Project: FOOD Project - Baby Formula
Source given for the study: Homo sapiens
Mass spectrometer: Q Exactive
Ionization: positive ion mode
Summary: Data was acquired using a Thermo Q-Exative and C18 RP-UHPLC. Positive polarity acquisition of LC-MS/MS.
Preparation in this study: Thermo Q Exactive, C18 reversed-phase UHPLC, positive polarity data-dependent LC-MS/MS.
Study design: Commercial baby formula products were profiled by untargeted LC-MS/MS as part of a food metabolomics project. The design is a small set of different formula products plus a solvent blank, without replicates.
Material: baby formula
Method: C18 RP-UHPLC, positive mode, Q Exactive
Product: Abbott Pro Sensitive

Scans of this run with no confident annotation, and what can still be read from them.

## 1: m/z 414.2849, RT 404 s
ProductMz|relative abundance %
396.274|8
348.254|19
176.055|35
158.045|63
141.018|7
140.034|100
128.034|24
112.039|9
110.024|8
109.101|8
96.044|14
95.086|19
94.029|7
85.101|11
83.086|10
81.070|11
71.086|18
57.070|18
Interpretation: Ion C22H40NO6+, likely [M+H]+ of C22H39NO6; structure open. Confidence 0.76.
Assigned peaks: 57.070 C4H9+; 71.086 C5H11+; 81.070 C6H9+; 83.086 C6H11+; 85.101 C6H13+; 94.029 C5H4NO+; 95.086 C7H11+; 96.044 C5H6NO+; 109.101 C8H13+; 110.024 C5H4NO2+; 112.039 C5H6NO2+; 128.034 C5H6NO3+; 140.034 C6H6NO3+; 141.018 C6H5O4+; 158.045 C6H8NO4+; 176.055 C6H10NO5+; 348.254 C21H34NO3+ (CH6O3 lost); 396.274 C22H38NO5+ (H2O lost)

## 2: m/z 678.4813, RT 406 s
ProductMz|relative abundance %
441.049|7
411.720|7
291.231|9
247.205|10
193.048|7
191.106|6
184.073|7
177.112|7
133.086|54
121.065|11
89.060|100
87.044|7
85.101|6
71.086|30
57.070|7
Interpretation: Tentatively CC(C)CCCCCCc1ccc(OCCOCCOCCOCCOCCOCCOCCOCCOCCOCCO)cc1 or a related isomer (C35H64O11, [M+NH4]+). Likely class: Phenol ethers. Confidence 0.52.
Chance of each structure for C35H64O11 [M+NH4]+: CCCCCCCCCc1ccc(OCCOCCOCCOCCOCCOCCOCCOCCOCCOCCO)cc1 29%; CCCCCCC(C)(C)c1ccc(OCCOCCOCCOCCOCCOCCOCCOCCOCCOCCO)cc1 14%; CC(C)C(C)CC(C)(C)c1ccc(OCCOCCOCCOCCOCCOCCOCCOCCOCCOCCO)cc1 6%; CC(C)CCCCCCc1ccc(OCCOCCOCCOCCOCCOCCOCCOCCOCCOCCO)cc1 3%; not listed 48%
Assigned peaks: 57.070 C4H9+; 71.086 C5H11+; 85.101 C6H13+; 87.044 C4H7O2+; 89.060 C4H9O2+; 121.065 C8H9O+; 133.086 C6H13O3+; 177.112 C8H17O4+; 191.106 C12H15O2+; 247.205 C17H27O+; 291.231 C19H31O2+

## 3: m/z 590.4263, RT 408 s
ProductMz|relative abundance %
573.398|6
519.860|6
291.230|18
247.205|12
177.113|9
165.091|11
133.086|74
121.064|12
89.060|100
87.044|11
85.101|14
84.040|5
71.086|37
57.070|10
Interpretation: Tentatively CCCCCCCCCc1ccc(OCCOCCOCCOCCOCCOCCOCCOCCO)cc1 or a related isomer (C31H56O9, [M+NH4]+). Confidence 0.53.
Chance of each structure for C31H56O9 [M+NH4]+: CCCCCCCCCc1ccc(OCCOCCOCCOCCOCCOCCOCCOCCO)cc1 42%; CCCCCCC(C)(C)c1ccc(OCCOCCOCCOCCOCCOCCOCCOCCO)cc1 7%; CCC(C)CCC(CC)c1ccc(OCCOCCOCCOCCOCCOCCOCCOCCO)cc1 3%; not listed 48%
Assigned peaks: 57.070 C4H9+; 71.086 C5H11+; 85.101 C6H13+; 87.044 C4H7O2+; 121.064 C8H9O+; 165.091 C10H13O2+; 247.205 C17H27O+; 573.398 C31H57O9+ (NH3 lost)

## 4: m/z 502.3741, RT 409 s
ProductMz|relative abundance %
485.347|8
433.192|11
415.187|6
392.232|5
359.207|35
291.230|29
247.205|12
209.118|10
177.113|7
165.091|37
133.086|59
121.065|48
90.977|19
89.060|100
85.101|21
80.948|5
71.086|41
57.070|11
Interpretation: Tentatively CCCCCCCCCc1ccc(OCCOCCOCCOCCOCCOCCO)cc1 or a related isomer (C27H48O7, [M+NH4]+). Likely class: Phenol ethers. Confidence 0.52.
Chance of each structure for C27H48O7 [M+NH4]+: CCCCCCCCCc1ccc(OCCOCCOCCOCCOCCOCCO)cc1 41%; CCCCCCC(C)(C)c1ccc(OCCOCCOCCOCCOCCOCCO)cc1 15%; CCCCCCCCCc1ccccc1OCCOCCOCCOCCOCCOCCO 5%; not listed 39%
Assigned peaks: 57.070 C4H9+; 71.086 C5H11+; 85.101 C6H13+; 121.065 C8H9O+; 165.091 C10H13O2+; 209.118 C12H17O3+; 247.205 C17H27O+; 359.207 C18H31O7+; 485.347 C27H49O7+ (NH3 lost)

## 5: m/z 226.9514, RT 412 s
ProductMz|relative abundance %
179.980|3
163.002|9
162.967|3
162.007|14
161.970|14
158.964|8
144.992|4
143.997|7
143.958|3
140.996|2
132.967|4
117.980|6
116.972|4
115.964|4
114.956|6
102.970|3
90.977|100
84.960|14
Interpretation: Likely inorganic or metal-containing ion. Confidence 0.80.

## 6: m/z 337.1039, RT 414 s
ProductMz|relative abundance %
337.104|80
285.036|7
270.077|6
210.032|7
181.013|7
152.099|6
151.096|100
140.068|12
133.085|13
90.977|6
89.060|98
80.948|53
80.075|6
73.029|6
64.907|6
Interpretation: Low-mass fragments fit 89.060 C4H9O2+, 73.029 C3H5O2+. Possible markers: 89.060 (polyethylene glycol unit). No confident formula. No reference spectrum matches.

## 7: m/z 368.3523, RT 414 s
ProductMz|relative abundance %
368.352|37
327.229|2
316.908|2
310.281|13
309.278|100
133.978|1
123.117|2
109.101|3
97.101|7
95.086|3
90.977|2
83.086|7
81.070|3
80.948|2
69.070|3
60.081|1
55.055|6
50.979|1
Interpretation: Tentatively the lipid FA 18:1 ester of choline (C23H46NO2, [M]+). Confidence 0.65.
Assigned peaks: 55.055 C4H7+; 83.086 C6H11+; 97.101 C7H13+; 309.278 C20H37O2+ (C3H9N lost); 368.352 precursor

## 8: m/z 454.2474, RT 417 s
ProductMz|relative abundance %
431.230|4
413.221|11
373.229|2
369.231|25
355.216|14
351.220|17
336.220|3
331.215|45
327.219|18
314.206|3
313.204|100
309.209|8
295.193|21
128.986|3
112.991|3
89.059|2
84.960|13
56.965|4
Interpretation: No confident formula. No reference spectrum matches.

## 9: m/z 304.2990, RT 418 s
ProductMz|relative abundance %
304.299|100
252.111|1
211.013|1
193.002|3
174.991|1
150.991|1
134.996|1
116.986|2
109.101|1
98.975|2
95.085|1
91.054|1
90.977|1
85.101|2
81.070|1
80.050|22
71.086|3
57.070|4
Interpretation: [M]+ of C21H38N; probably Cetylpyridinium, CCCCCCCCCCCCCCCC[n+]1ccccc1 or a near isomer. A better scan would help confirm this. Confidence 0.86.
Chance of each structure for C21H38N [M]+: Cetylpyridinium, CCCCCCCCCCCCCCCC[n+]1ccccc1 86%; not listed 14%
Assigned peaks: 57.070 C4H9+; 71.086 C5H11+; 80.050 C5H6N+; 81.070 C6H9+; 85.101 C6H13+; 95.085 C7H11+; 304.299 precursor

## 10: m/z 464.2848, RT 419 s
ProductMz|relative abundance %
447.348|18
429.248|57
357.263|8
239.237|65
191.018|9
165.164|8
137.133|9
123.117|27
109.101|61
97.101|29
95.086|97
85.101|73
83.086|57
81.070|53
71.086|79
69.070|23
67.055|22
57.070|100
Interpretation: Best ion formula, uncertain: C22H42NO9+. Confidence 0.53.
Chance of each structure for C22H38O9 [M+NH4]+: 1-hexadecanoyloxy-2-hydroxypropane-1,2,3-tricarboxylic acid, CCCCCCCCCCCCCCCC(=O)OC(C(=O)O)C(O)(CC(=O)O)C(=O)O (in silico) 9%; CC(C)CCCCCCCCCCCCC(=O)OC(C(=O)O)C(O)(CC(=O)O)C(=O)O 3%; not listed 88%
Assigned peaks: 57.070 C4H9+; 67.055 C5H7+; 69.070 C5H9+; 71.086 C5H11+; 81.070 C6H9+; 83.086 C6H11+; 85.101 C6H13+; 95.086 C7H11+; 97.101 C7H13+; 109.101 C8H13+; 123.117 C9H15+; 137.133 C10H17+; 165.164 C12H21+; 191.018 C6H7O7+; 239.237 C16H31O+; 357.263 C20H37O5+; 429.248 C22H37O8+ (H2O + NH3 lost)

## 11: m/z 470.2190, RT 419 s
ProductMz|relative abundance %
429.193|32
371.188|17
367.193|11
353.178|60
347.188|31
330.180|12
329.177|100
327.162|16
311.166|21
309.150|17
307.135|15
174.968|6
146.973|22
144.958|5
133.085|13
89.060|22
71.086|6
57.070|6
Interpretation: Low-mass fragments fit 89.060 C4H9O2+, 71.086 C5H11+, 57.070 C4H9+. Possible markers: 89.060 (polyethylene glycol unit). No confident formula. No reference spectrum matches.

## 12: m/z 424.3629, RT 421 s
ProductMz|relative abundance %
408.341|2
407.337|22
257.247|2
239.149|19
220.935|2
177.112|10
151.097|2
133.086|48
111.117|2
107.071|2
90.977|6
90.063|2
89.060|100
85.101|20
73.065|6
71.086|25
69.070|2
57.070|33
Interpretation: Tentatively Laureth-5, CCCCCCCCCCCCOCCOCCOCCOCCOCCO or a related isomer (C22H46O6, [M+NH4]+). Confidence 0.69.
Chance of each structure for C22H46O6 [M+NH4]+: Laureth-5, CCCCCCCCCCCCOCCOCCOCCOCCOCCO 69%; CCCCCC(C)CCCCCOCCOCCOCCOCCOCCO 7%; CCCCCCCCC(C)CCOCCOCCOCCOCCOCCO 6%; CCCCCCC(C)CCCCOCCOCCOCCOCCOCCO 3%; not listed 15%
Assigned peaks: 57.070 C4H9+; 71.086 C5H11+; 73.065 C4H9O+; 85.101 C6H13+; 239.149 C10H23O6+; 407.337 C22H47O6+ (NH3 lost)

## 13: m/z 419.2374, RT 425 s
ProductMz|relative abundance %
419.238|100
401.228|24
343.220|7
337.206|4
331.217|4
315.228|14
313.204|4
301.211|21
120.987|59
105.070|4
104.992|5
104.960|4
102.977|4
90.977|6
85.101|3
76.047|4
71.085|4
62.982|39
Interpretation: Losses from the precursor: H2O to 401.228. Low-mass fragments fit 105.070 C8H9+, 85.101 C6H13+, 71.085 C5H11+. No confident formula. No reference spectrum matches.

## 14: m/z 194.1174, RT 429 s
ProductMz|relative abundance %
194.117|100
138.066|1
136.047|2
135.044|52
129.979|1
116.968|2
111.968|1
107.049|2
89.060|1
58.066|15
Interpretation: [M]+ of C11H16NO2; best candidate, uncertain: (4-carboxyphenyl)methyl-trimethylazanium, C[N+](C)(C)Cc1ccc(C(=O)O)cc1. Confidence 0.58.
Chance of each structure for C11H16NO2 [M]+: (4-carboxyphenyl)methyl-trimethylazanium, C[N+](C)(C)Cc1ccc(C(=O)O)cc1 58%; (3-carboxyphenyl)methyl-trimethylazanium, C[N+](C)(C)Cc1cccc(C(=O)O)c1 6%; not listed 36%
Assigned peaks: 58.066 C3H8N+; 107.049 C7H7O+ (C4H9NO lost); 135.044 C8H7O2+ (C3H9N lost); 194.117 precursor

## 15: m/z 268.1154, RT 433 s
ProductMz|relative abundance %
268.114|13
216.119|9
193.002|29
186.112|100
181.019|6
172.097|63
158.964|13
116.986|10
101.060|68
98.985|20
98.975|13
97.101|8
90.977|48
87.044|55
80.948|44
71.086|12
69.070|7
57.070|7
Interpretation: Low-mass fragments fit 172.097 C8H14NO3+, 101.060 C5H9O2+, 97.101 C7H13+, 87.044 C4H7O2+, 71.086 C5H11+, 69.070 C5H9+, 57.070 C4H9+. No confident formula. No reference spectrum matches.
